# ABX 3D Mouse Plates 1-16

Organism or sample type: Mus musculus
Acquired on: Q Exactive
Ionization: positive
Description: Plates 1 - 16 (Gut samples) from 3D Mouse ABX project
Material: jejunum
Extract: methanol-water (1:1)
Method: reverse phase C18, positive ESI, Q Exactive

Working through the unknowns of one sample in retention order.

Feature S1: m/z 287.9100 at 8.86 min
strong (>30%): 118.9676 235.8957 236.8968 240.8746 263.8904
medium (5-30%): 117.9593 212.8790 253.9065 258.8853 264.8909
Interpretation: Likely inorganic or metal-containing ion. (p = 0.80)

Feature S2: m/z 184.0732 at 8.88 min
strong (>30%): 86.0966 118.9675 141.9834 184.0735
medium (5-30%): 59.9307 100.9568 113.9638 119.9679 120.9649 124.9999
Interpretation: Ion formula C5H15NO4P+; adduct and structure open. Much of the strong signal is not assigned to this ion.

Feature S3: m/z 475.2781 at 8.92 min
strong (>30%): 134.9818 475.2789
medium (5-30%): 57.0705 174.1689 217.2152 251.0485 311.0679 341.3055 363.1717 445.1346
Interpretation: [M+Na]+ of C22H45O7P; a weak lead is CCCCCCCCCCCCCCCCCC(=O)OCC(O)COP(=O)(O)OC or something close to it. (p = 0.50).
Ranked candidates for C22H45O7P [M+Na]+: CCCCCCCCCCCCCCCCCC(=O)OCC(O)COP(=O)(O)OC, p=41% | CCCCCCCCCCCCCCCCOCC(COP(=O)(O)OC)OC(C)=O (in silico), p=4% | CCCCCCCCCCCCCCCCCC(=O)OC(CO)COP(=O)(O)OC (in silico), p=3% | not listed, p=52%
Peaks: m/z 475.2789 precursor | m/z 341.3055 C21H41O3+ | m/z 134.9818 CH5NaO4P+ | m/z 57.0705 C4H9+
